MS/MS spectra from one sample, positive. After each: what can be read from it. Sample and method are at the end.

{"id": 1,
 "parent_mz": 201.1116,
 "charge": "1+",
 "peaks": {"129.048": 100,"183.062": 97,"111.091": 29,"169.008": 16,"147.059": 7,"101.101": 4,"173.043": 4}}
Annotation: Tentative composition C10H17O4+. This scan alone may not settle the call. Some main peaks are unassigned, so the spectrum may be mixed. It comes off at 1.3 min.

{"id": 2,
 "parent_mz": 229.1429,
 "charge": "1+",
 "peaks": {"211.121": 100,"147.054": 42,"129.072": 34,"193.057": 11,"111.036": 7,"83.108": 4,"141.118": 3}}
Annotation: The ion is C12H21O4+. This scan alone may not settle the call. Some main peaks are unassigned, so the spectrum may be mixed. It comes off at 1.3 min.

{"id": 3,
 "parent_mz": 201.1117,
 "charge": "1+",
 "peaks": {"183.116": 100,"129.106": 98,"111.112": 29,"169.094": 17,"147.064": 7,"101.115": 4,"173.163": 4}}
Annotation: Tentative composition C10H17O4+. This scan alone may not settle the call. Some main peaks are unassigned, so the spectrum may be mixed. It comes off at 1.3 min.

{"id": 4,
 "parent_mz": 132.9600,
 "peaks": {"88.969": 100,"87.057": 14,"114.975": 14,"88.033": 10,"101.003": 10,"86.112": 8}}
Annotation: Reads as inorganic or metal-containing ion. Estimated probability 0.80. It comes off at 1.3 min.

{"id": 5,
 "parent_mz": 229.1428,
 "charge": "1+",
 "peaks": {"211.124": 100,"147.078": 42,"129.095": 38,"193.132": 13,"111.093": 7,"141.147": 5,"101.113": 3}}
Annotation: Tentative composition C12H21O4+. This scan alone may not settle the call. Some main peaks are unassigned, so the spectrum may be mixed. It comes off at 1.3 min.

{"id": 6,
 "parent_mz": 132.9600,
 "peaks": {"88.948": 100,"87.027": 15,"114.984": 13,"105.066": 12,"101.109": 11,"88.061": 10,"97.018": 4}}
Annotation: Reads as inorganic or metal-containing ion. This scan alone may not settle the call. Estimated probability 0.78. It comes off at 1.4 min.

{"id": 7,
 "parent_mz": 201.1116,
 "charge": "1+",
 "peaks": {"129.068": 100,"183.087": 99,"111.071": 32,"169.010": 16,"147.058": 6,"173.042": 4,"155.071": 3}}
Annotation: Tentative composition C10H17O4+. This scan alone may not settle the call. Some main peaks are unassigned, so the spectrum may be mixed. It comes off at 1.4 min.

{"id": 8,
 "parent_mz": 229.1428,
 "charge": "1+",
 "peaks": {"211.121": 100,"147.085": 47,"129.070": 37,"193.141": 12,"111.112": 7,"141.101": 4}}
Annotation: Tentative composition C12H21O4+. This scan alone may not settle the call. Some main peaks are unassigned, so the spectrum may be mixed. It comes off at 1.4 min.

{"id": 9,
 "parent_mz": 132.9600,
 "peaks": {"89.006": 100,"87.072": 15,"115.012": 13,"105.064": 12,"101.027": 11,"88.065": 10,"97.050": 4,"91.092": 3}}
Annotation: Reads as inorganic or metal-containing ion. This scan alone may not settle the call. Estimated probability 0.78. It comes off at 1.4 min.

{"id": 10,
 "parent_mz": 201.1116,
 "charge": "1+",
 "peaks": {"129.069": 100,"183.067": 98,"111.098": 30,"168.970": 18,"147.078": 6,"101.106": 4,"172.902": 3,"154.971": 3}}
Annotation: Tentative composition C10H17O4+. This scan alone may not settle the call. Some main peaks are unassigned, so the spectrum may be mixed. It comes off at 1.4 min.

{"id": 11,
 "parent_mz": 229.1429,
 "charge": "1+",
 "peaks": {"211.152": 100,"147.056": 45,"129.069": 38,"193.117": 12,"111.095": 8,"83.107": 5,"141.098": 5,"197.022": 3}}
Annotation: The ion is C12H21O4+. This scan alone may not settle the call. Some main peaks are unassigned, so the spectrum may be mixed. It comes off at 1.4 min.

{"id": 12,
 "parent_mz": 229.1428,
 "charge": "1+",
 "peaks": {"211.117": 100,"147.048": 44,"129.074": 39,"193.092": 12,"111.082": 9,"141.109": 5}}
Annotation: The ion is C12H21O4+. This scan alone may not settle the call. Some main peaks are unassigned, so the spectrum may be mixed. It comes off at 1.4 min.

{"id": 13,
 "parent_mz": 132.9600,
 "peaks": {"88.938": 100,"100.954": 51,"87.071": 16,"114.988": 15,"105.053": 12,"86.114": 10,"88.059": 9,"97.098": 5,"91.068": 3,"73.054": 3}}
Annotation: Reads as inorganic or metal-containing ion. This scan alone may not settle the call. Estimated probability 0.78. It comes off at 1.4 min.

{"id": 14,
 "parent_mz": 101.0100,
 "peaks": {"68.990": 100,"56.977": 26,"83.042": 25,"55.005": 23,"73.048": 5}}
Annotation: Reads as inorganic or metal-containing ion. This scan alone may not settle the call. Estimated probability 0.78. It comes off at 1.5 min.

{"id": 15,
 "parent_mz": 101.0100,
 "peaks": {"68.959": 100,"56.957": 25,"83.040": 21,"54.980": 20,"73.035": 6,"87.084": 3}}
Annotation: Reads as inorganic or metal-containing ion. This scan alone may not settle the call. Estimated probability 0.78. It comes off at 1.5 min.

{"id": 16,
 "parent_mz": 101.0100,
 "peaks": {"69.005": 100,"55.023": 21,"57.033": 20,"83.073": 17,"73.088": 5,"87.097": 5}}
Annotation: Reads as inorganic or metal-containing ion. This scan alone may not settle the call. Estimated probability 0.78. It comes off at 1.5 min.

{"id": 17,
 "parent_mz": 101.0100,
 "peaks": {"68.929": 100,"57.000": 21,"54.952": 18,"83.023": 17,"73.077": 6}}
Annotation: Reads as inorganic or metal-containing ion. This scan alone may not settle the call. Estimated probability 0.78. It comes off at 1.5 min.

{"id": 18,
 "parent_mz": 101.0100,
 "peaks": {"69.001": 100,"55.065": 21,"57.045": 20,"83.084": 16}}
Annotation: Reads as inorganic or metal-containing ion. This scan alone may not settle the call. Estimated probability 0.78. It comes off at 1.5 min.

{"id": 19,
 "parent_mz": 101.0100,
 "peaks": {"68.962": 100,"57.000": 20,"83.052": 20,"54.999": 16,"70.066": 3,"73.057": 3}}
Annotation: Reads as inorganic or metal-containing ion. This scan alone may not settle the call. Estimated probability 0.78. It comes off at 1.5 min.

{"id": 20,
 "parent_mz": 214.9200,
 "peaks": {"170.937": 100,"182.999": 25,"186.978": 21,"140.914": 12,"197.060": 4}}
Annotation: Reads as inorganic or metal-containing ion. Estimated probability 0.80. It comes off at 1.6 min.

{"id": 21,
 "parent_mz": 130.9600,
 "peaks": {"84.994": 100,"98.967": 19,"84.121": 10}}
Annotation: Reads as inorganic or metal-containing ion. This scan alone may not settle the call. Estimated probability 0.78. It comes off at 1.6 min.

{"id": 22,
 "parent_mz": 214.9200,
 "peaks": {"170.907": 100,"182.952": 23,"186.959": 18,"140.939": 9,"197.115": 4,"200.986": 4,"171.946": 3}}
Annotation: Reads as inorganic or metal-containing ion. Estimated probability 0.80. It comes off at 1.6 min.

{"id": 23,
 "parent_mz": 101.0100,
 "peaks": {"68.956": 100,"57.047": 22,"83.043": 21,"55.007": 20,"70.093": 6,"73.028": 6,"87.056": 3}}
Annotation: Reads as inorganic or metal-containing ion. This scan alone may not settle the call. Estimated probability 0.78. It comes off at 1.6 min.

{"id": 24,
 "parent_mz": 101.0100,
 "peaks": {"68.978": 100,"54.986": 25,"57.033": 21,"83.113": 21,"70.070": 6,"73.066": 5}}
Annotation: Reads as inorganic or metal-containing ion. This scan alone may not settle the call. Estimated probability 0.78. It comes off at 1.6 min.

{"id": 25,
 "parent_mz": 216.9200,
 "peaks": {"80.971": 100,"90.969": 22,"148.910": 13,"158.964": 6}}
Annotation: Reads as inorganic or metal-containing ion. Estimated probability 0.80. It comes off at 1.7 min.

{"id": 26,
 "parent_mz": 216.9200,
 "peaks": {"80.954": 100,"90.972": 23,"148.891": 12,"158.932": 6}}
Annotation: Reads as inorganic or metal-containing ion. Estimated probability 0.65. It comes off at 1.7 min.

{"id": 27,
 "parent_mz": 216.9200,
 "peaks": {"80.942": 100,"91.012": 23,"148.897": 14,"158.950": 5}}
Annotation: Reads as inorganic or metal-containing ion. Estimated probability 0.65. It comes off at 1.7 min.

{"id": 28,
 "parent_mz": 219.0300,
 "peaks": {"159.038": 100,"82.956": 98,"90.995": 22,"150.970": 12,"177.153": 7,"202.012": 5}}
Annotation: Reads as inorganic or metal-containing ion. This scan alone may not settle the call. Estimated probability 0.78. It comes off at 1.8 min.

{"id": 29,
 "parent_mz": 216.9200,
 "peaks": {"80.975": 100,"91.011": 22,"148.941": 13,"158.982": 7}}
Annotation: Reads as inorganic or metal-containing ion. This scan alone may not settle the call. Estimated probability 0.78. It comes off at 1.8 min.

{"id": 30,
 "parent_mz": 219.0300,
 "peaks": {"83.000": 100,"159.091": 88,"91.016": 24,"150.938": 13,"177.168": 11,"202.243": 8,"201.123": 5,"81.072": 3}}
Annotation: Reads as inorganic or metal-containing ion. This scan alone may not settle the call. Estimated probability 0.78. It comes off at 1.8 min.

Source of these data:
Organism or sample type: Homo sapiens
Acquired on: LTQ Orbitrap Velos (Thermo Scientific)
Study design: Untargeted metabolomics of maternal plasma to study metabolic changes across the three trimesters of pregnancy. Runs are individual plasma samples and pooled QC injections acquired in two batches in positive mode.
Sample: material: maternal plasma
Dataset: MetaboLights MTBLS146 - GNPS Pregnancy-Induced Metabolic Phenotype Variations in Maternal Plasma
